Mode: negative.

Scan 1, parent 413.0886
mz 57.0345; i 17; annotation C3H5O-
mz 59.0139; i 8; annotation C2H3O2-
mz 69.0345; i 12; annotation C4H5O-
mz 83.0141; i 8; annotation C4H3O2-
mz 97.0295; i 34; annotation C5H5O2-
mz 109.0295; i 10; annotation C6H5O2-
mz 123.0453; i 8; annotation C7H7O2-
mz 125.0245; i 100; annotation C6H5O3-
mz 137.0246; i 16; annotation C7H5O3-
mz 141.0194; i 17; annotation C6H5O4-
mz 145.0297; i 29; annotation C9H5O2-
mz 146.0376; i 10
mz 149.0249; i 13; annotation C8H5O3-
mz 159.0453; i 17; annotation C10H7O2-
mz 161.0609; i 12; annotation C10H9O2-
mz 185.0608; i 7; annotation C12H9O2-
mz 187.0399; i 13; annotation C11H7O3-
mz 203.0717; i 8; annotation C12H11O3-
mz 253.0509; i 11; annotation C15H9O4- (loss of C6H8O5)
mz 263.0564; i 44; annotation C13H11O6- (loss of C8H6O3)
mz 271.0616; i 38; annotation C15H11O5- (loss of C6H6O4)
mz 369.0985; i 7; annotation C20H17O7- (loss of CO2)
Annotation: Best ion formula, uncertain: C21H17O9-. CE 27.5.

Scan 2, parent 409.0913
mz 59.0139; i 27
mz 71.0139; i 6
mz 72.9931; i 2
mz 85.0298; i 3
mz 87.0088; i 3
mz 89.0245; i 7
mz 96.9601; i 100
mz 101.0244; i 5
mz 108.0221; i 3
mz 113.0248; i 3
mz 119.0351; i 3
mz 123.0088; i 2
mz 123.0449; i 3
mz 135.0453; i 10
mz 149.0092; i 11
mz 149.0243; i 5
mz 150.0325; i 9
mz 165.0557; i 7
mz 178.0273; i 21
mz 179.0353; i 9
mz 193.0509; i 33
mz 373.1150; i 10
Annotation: Small ions: 89.0245 C3H5O3-, 71.0139 C3H3O2-, 59.0139 C2H3O2-. CE 27.5.

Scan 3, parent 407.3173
mz 59.0139; i 12; annotation C2H3O2-
mz 92.1079; i 17
mz 95.0504; i 12; annotation C6H7O-
mz 95.9705; i 8
mz 139.0400; i 100; annotation C7H7O3-
mz 169.2216; i 8
mz 324.1802; i 8
mz 360.7866; i 9
Annotation: Best ion formula, uncertain: C25H43O4-. CE 27.5.

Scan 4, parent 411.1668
mz 59.0139; i 96; annotation C2H3O2-
mz 71.0139; i 40; annotation C3H3O2-
mz 72.9931; i 2
mz 85.0296; i 10; annotation C4H5O2-
mz 89.0245; i 35; annotation C3H5O3-
mz 101.0245; i 24; annotation C4H5O3-
mz 113.0246; i 15; annotation C5H5O3-
mz 119.0352; i 11; annotation C4H7O4-
mz 148.0537; i 3
mz 203.1081; i 21; annotation C13H15O2-
mz 231.1032; i 12; annotation C14H15O3- (loss of C6H12O6)
mz 383.1729; i 3
mz 411.1667; i 100; annotation C20H27O9- (precursor)
Annotation: Likely formula C20H28O9 ([M-H]-, ion C20H27O9-). CE 27.5.

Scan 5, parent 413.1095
mz 59.0139; i 31; annotation C2H3O2-
mz 82.9542; i 4
mz 104.0268; i 5
mz 148.0170; i 10
mz 176.0116; i 100
mz 191.0353; i 90; annotation C10H7O4-
Annotation: [M+CH3COO]- of C16H18O9; probably Scopolin, COc1cc2ccc(=O)oc2cc1OC1OC(CO)C(O)C(O)C1O or a near isomer. Likely class: Coumarins and derivatives. CE 27.5.
Candidates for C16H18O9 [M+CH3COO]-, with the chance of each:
- Scopolin, COc1cc2ccc(=O)oc2cc1OC1OC(CO)C(O)C(O)C1O (36%)
- Magnolioside, COc1cc2oc(=O)ccc2cc1OC1OC(CO)C(O)C(O)C1O (7%)
- other (57%)

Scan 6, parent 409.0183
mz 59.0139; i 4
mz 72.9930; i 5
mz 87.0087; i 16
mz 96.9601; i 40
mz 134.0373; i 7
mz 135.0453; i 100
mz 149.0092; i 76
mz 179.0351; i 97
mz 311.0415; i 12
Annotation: Neutral losses: H3PO4 to 311.0415. Small ions: 87.0087 C3H3O3-, 72.9930 C2HO3-. Ranked ion formulas (unconfirmed): C14H18O8PS2- (score 0.12, explains 100%); C15H18ClO7S2- (score 0.11, explains 100%). CE 27.5.

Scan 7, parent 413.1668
mz 59.0138; i 43; annotation C2H3O2-
mz 71.0138; i 16; annotation C3H3O2-
mz 73.0295; i 9; annotation C3H5O2-
mz 83.0140; i 7; annotation C4H3O2-
mz 85.0295; i 10; annotation C4H5O2-
mz 89.0246; i 4
mz 96.9601; i 100
mz 99.0090; i 4
mz 101.0244; i 24; annotation C4H5O3-
mz 108.0220; i 4
mz 109.0299; i 3
mz 113.0245; i 8; annotation C5H5O3-
mz 152.0117; i 3
mz 153.0192; i 5; annotation C7H5O4-
mz 161.0458; i 5; annotation C6H9O5-
mz 207.0876; i 36; annotation C8H15O6-
mz 315.0722; i 7; annotation C13H15O9- (loss of C3H14O3)
mz 353.1459; i 40; annotation C14H25O10- (loss of C2H4O2)
Annotation: Likely formula C14H26O10 ([M+CH3COO]-, ion C16H29O12-). CE 27.5.
Candidates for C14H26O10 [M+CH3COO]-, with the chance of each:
- Ethyl rutinoside, CCOC1OC(COC2OC(C)C(O)C(O)C2O)C(O)C(O)C1O (6%)
- CCOC1OC(CO)C(O)C(O)C1OC1OC(C)C(O)C(O)C1O (in silico) (5%)
- other (89%)

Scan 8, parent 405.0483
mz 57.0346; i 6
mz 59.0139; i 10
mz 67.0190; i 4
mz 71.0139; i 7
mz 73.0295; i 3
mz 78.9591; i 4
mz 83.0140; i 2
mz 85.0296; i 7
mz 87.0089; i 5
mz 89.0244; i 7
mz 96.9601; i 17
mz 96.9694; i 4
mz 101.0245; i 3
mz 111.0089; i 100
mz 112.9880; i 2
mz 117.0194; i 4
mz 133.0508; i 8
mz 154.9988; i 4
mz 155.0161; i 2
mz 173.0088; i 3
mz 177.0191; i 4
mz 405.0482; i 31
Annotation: Small ions: 133.0508 C5H9O4-, 111.0089 C5H3O3-, 89.0244 C3H5O3-, 87.0089 C3H3O3-, 85.0296 C4H5O2-, 71.0139 C3H3O2-, 59.0139 C2H3O2-, 57.0346 C3H5O-. Ranked ion formulas (unconfirmed): C15H17O11S- (score 0.13, explains 90%). CE 27.5.

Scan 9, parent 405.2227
mz 97.8595; i 2
mz 106.8952; i 2
mz 224.2854; i 2
mz 375.1759; i 8; annotation C28H23O- (loss of C2H6)
mz 390.1997; i 29; annotation C29H26O-•
mz 405.2226; i 100; annotation C30H29O- (precursor)
Annotation: Likely formula C30H30O ([M-H]-, ion C30H29O-). CE 27.5.
Candidates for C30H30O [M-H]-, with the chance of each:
- 2,4,6-tris(1-phenylethyl)phenol, CC(c1ccccc1)c1cc(C(C)c2ccccc2)c(O)c(C(C)c2ccccc2)c1 (28%)
- 2-(2,7-ditert-butylpyren-4-yl)phenol, CC(C)(C)c1cc2ccc3cc(C(C)(C)C)cc4c(-c5ccccc5O)cc(c1)c2c34 (12%)
- 4-[2,4-bis(2-phenylpropan-2-yl)phenyl]phenol, CC(C)(c1ccccc1)c1ccc(-c2ccc(O)cc2)c(C(C)(C)c2ccccc2)c1 (4%)
- other (56%)

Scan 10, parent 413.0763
mz 78.9590; i 6
mz 96.9602; i 100; annotation HO4S-
mz 135.0456; i 2
mz 203.0357; i 3
mz 221.0132; i 2
mz 292.9983; i 3
Annotation: Likely formula C14H22O12S ([M-H]-, ion C14H21O12S-). CE 27.5.
Candidates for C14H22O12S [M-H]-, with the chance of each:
- O=S(=O)(O)OC1CC(O)C2C=COC(OC3OC(CO)C(O)C(O)C3O)C12 (in silico) (9%)
- O=S(=O)(O)OC1CC(O)C2C(OC3OC(CO)C(O)C(O)C3O)OC=CC12 (in silico) (3%)
- other (88%)

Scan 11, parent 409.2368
mz 78.9591; i 83; annotation O3P-
mz 96.9696; i 8; annotation H2O4P-
mz 150.9802; i 2
mz 152.9961; i 100; annotation C3H6O5P-
mz 255.2331; i 3
mz 409.2363; i 16; annotation C19H38O7P- (precursor)
Annotation: Likely the lipid LPA 16:0 (C19H39O7P, [M-H]-). CE 27.5.

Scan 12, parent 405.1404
mz 57.0346; i 7; annotation C3H5O-
mz 59.0139; i 69; annotation C2H3O2-
mz 71.0138; i 33; annotation C3H3O2-
mz 85.0295; i 13; annotation C4H5O2-
mz 87.0088; i 11; annotation C3H3O3-
mz 88.9879; i 13; annotation C2HO4-
mz 89.0244; i 37; annotation C3H5O3-
mz 96.9601; i 24
mz 101.0245; i 13; annotation C4H5O3-
mz 111.0089; i 90; annotation C5H3O3-
mz 113.0245; i 12; annotation C5H5O3-
mz 119.0348; i 14; annotation C4H7O4-
mz 134.0375; i 10
mz 135.0451; i 32; annotation C8H7O2-
mz 149.0247; i 21; annotation C8H5O3-
mz 177.0194; i 100; annotation C9H5O4-
mz 192.0429; i 37; annotation C10H8O4-•
mz 195.0293; i 9; annotation C9H7O5-
mz 207.0672; i 7; annotation C11H11O4- (loss of C6H14O7)
mz 210.0544; i 7
mz 225.0773; i 10; annotation C11H13O5- (loss of C6H12O6)
mz 387.1316; i 7; annotation C17H23O10- (loss of H2O)
Annotation: Tentatively COc1cc(C(O)C(O)COC2OC(CO)C(O)C(O)C2O)cc(OC)c1O or a related isomer (C17H26O11, [M-H]-). CE 27.5.
Candidates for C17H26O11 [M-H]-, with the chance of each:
- COc1cc(C(O)C(O)COC2OC(CO)C(O)C(O)C2O)cc(OC)c1O (15%)
- other (85%)

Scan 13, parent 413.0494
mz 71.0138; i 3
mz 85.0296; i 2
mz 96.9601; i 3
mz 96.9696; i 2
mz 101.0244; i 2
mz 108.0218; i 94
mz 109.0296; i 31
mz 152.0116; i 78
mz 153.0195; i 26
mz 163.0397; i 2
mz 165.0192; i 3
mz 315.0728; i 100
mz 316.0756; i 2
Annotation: Neutral losses: H3PO4 to 315.0728. Ranked ion formulas (unconfirmed): C13H18O13P- (score 0.76, explains 93%). Under C13H18O13P-: main product ions: 315.0728 C13H15O9-, 153.0195 C7H5O4-, 109.0296 C6H5O2-. CE 27.5.

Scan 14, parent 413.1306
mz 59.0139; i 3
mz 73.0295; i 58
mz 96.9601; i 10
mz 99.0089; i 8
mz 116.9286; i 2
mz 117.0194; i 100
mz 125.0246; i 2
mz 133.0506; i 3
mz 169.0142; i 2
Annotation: Ranked ion formulas (unconfirmed): C15H25O13- (score 0.60, explains 84%); C16H21N4O9- (score 0.24, explains 84%); C19H26ClN2O4S- (score 0.14, explains 96%). Under C15H25O13-: main product ions: 117.0194 C4H5O4-, 99.0089 C4H3O3-, 73.0295 C3H5O2-. CE 27.5.

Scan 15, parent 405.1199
mz 65.0398; i 3
mz 91.0189; i 49
mz 107.0503; i 2
mz 108.0219; i 4
mz 109.0296; i 29; annotation C6H5O2-
mz 135.0089; i 100
mz 137.0244; i 5; annotation C7H5O3-
mz 153.0195; i 55; annotation C7H5O4-
mz 175.0398; i 4
mz 177.0199; i 2
mz 243.0664; i 11; annotation C14H11O4- (loss of C6H10O5)
mz 297.0617; i 10; annotation C13H13O8- (loss of C7H8O)
mz 405.1196; i 10; annotation C20H21O9- (precursor)
Annotation: Tentatively O=C(OCc1ccccc1)c1ccc(OC2OC(CO)C(O)C(O)C2O)cc1O or a related isomer (C20H22O9, [M-H]-). CE 27.5.
Candidates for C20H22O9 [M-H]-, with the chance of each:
- O=C(OCc1ccccc1)c1c(O)cccc1OC1OC(CO)C(O)C(O)C1O (30%)
- O=C(OCc1ccccc1)c1ccc(OC2OC(CO)C(O)C(O)C2O)cc1O (3%)
- trichocarpin, O=C(OCc1ccccc1)c1cc(O)ccc1OC1OC(CO)C(O)C(O)C1O (3%)
- other (64%)

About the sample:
Organism listed for the study: Cercis glabra
Acquired on: Q Exactive
Study: Reference metabolome of Cercis glabra, several tissues, redundant spectra removed
